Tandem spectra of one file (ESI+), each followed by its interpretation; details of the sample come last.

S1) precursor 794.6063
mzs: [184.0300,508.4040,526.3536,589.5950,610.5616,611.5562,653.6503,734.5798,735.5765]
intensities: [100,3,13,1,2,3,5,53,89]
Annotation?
Best ion formula, uncertain: C46H85NO7P+. Eluted at 1295 s.

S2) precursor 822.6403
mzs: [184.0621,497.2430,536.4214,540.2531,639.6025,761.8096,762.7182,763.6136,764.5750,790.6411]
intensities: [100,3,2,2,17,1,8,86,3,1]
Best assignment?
Best ion formula, uncertain: C48H89NO7P+. A better scan would help confirm this. Eluted at 1300 s.

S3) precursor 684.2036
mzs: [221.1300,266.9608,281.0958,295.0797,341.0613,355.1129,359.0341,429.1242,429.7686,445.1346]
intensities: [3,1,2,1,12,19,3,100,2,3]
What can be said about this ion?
Reads as siloxane background ion. A better scan would help confirm this. (p = 0.93). Eluted at 1302 s.

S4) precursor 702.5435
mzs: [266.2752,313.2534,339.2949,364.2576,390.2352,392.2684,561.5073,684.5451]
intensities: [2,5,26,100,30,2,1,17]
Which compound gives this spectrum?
The ion is C39H77NO7P+. Eluted at 1305 s.

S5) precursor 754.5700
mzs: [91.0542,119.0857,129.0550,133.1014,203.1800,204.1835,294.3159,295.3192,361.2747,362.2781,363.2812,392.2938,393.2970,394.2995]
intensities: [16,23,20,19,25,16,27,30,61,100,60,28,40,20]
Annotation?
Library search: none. No confident formula. By mass alone: 133.1014 C10H13+, 129.0550 C6H9O3+, 119.0857 C9H11+, 91.0542 C7H7+. Eluted at 1311 s.

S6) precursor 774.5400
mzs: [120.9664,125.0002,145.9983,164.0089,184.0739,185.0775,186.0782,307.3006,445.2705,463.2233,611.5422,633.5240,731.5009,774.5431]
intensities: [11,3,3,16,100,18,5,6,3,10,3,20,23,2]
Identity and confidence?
Best ion formula, uncertain: C43H78NNaO7P+. Class: Glycerophospholipids. A better scan would help confirm this. (p = 0.74). Eluted at 1313 s.
Fragment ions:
  774.5431: C43H78NNaO7P+ precursor
  731.5009: C41H73NaO7P+ loss of C2H5N
  463.2233: C23H37NaO6P+
  307.3006: C21H39O+
  164.0089: C2H8NNaO4P+

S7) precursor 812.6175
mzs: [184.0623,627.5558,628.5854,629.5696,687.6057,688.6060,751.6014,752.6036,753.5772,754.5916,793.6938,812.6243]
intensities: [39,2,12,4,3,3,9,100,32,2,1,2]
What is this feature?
Best ion formula, uncertain: C46H87NO8P+. A better scan would help confirm this. Eluted at 1315 s.

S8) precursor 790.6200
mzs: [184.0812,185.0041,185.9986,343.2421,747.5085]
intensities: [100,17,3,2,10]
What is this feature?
Tentatively the lipid HexCer 41:4;O3 (C47H85NO9, [M+H-H2O]+). (p = 0.53). Eluted at 1316 s.
Fragment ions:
  184.0812: C5H14NO6+

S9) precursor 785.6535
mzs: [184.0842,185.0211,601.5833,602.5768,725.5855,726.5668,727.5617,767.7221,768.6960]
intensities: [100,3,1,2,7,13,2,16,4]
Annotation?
Probably SM 40:2;O2, C45H89N2O6P, as [M+H]+. A better scan would help confirm this. (p = 0.75). Eluted at 1316 s.
Fragment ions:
  725.5855: C43H82O6P+ loss of C2H8N2
  184.0842: C8H12N2O3+•

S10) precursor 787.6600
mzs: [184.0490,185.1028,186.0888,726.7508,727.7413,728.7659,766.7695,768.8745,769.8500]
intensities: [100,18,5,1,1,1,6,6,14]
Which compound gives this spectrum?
Best ion formula, uncertain: C45H90N2O6P+. The selected precursor is its M+2 isotope peak. Eluted at 1317 s.

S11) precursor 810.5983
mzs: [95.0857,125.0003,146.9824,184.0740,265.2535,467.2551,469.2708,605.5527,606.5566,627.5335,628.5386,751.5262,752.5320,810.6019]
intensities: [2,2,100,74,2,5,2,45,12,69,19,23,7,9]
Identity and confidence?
The ion is C44H86NNaO8P+. A better scan would help confirm this. (p = 0.92). Eluted at 1317 s.
Fragment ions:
  810.6019: C44H86NNaO8P+ precursor
  751.5262: C41H77NaO8P+ loss of C3H9N
  605.5527: C39H73O4+
  467.2551: C23H41NaO6P+
  146.9824: C2H5NaO4P+

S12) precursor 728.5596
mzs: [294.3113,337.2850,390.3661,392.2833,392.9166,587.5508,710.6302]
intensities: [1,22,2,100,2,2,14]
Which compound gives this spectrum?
The ion is C41H79NO7P+. A better scan would help confirm this. (p = 0.95). Eluted at 1325 s.

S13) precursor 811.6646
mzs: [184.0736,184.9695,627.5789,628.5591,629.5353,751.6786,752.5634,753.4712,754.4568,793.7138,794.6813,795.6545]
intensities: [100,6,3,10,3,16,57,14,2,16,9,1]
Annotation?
Best ion formula, uncertain: C45H93N2NaO6P+. A better scan would help confirm this. (p = 0.70). Eluted at 1326 s.

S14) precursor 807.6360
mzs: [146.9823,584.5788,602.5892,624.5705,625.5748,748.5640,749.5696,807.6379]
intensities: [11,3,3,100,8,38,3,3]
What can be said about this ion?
Tentatively the lipid SM 40:2;O2 (C45H89N2O6P, [M+Na]+). (p = 0.51). Eluted at 1333 s.
Fragment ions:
  807.6379: C45H89N2NaO6P+ precursor
  748.5640: C42H80NNaO6P+ loss of C3H9N
  146.9823: C2H5NaO4P+

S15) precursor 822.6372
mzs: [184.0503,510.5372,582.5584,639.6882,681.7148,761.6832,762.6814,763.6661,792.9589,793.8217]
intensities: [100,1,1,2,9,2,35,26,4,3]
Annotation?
Best ion formula, uncertain: C48H89NO7P+. A better scan would help confirm this. (p = 0.84). Eluted at 1337 s.

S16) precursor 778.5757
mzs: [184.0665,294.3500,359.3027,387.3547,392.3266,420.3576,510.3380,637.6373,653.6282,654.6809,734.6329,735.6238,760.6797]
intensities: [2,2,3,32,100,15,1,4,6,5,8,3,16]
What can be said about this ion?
Best ion formula, uncertain: C45H81NO7P+. A better scan would help confirm this. Eluted at 1343 s.

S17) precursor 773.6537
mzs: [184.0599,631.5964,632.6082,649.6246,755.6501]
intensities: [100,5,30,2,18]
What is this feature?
Best ion formula, uncertain: C44H90N2O6P+. A better scan would help confirm this. Eluted at 1346 s.

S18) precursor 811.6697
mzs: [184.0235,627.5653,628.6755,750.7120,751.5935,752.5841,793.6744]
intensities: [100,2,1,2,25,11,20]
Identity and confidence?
Best ion formula, uncertain: C47H92N2O6P+. A better scan would help confirm this. Eluted at 1347 s.

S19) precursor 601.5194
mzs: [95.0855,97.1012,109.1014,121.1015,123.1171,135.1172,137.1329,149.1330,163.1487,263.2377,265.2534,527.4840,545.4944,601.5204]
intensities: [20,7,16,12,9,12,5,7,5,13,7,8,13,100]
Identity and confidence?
Best ion formula, uncertain: C39H69O4+. (p = 0.85). Eluted at 1349 s.
Fragment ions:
  601.5204: C39H69O4+ precursor
  545.4944: C36H65O3+ loss of C3H4O
  527.4840: C36H63O2+ loss of C3H6O2
  265.2534: C18H33O+
  263.2377: C18H31O+
  163.1487: C12H19+
  149.1330: C11H17+
  137.1329: C10H17+
  135.1172: C10H15+
  123.1171: C9H15+
  121.1015: C9H13+
  109.1014: C8H13+
  97.1012: C7H13+
  95.0855: C7H11+

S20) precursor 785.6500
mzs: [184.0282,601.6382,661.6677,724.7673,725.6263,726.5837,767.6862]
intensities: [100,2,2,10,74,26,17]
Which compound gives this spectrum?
Best ion formula, uncertain: C45H90N2O6P+. (p = 0.73). Eluted at 1351 s.
Fragment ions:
  726.5837: C42H81NO6P+ loss of C3H9N
  184.0282: C8H9O3P+•

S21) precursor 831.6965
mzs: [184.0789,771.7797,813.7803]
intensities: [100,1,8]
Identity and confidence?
Best ion formula, uncertain: C47H96N2O7P+. Eluted at 1352 s.

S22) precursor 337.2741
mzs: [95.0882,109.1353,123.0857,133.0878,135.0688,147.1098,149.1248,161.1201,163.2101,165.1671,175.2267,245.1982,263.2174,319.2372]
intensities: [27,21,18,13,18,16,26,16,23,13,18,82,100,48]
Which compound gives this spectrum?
The ion is C21H37O3+. A better scan would help confirm this. Some main peaks are unassigned, so the spectrum may be mixed. Eluted at 1352 s.

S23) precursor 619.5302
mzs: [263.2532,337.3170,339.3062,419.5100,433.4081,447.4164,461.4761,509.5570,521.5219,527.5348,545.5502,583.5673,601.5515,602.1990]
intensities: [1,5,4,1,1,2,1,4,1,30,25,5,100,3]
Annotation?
Reads as inorganic or metal-containing ion. (p = 0.80). Eluted at 1353 s.

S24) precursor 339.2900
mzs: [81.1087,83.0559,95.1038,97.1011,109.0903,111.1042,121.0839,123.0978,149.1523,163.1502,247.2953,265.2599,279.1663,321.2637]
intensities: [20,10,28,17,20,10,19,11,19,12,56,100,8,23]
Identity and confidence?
The ion is C21H39O3+. A better scan would help confirm this. Some main peaks are unassigned, so the spectrum may be mixed. Eluted at 1353 s.

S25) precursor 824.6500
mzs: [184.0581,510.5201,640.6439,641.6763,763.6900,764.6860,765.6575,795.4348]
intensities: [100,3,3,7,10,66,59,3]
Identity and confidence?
Best ion formula, uncertain: C48H91NO7P+. A better scan would help confirm this. Eluted at 1357 s.

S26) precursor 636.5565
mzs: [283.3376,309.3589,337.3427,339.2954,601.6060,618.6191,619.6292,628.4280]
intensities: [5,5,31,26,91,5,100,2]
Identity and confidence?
Best ion formula, uncertain: C39H74NO5+. A better scan would help confirm this. Some main peaks are unassigned, so the spectrum may be mixed. Eluted at 1358 s.

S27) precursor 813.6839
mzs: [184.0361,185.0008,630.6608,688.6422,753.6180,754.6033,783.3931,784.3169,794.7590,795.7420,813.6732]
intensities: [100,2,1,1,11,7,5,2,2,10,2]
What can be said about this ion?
The ion is C47H94N2O6P+. A better scan would help confirm this. Eluted at 1358 s.

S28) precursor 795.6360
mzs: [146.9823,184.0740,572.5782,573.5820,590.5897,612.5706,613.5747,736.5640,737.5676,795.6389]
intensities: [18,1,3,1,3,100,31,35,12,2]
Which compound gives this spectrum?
C44H89N2NaO6P+; most likely C44H89N2O6P as [M+Na]+. No structure assigned. (p = 0.78). Eluted at 1359 s.
Fragment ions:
  795.6389: C44H89N2NaO6P+ precursor
  736.5640: C41H80NNaO6P+ loss of C3H9N
  146.9823: C2H5NaO4P+

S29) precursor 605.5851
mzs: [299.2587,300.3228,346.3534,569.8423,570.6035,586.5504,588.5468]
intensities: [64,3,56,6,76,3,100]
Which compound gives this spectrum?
Reads as inorganic or metal-containing ion. (p = 0.80). Eluted at 1360 s.

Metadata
Acquired on: LTQ Velos ETD
This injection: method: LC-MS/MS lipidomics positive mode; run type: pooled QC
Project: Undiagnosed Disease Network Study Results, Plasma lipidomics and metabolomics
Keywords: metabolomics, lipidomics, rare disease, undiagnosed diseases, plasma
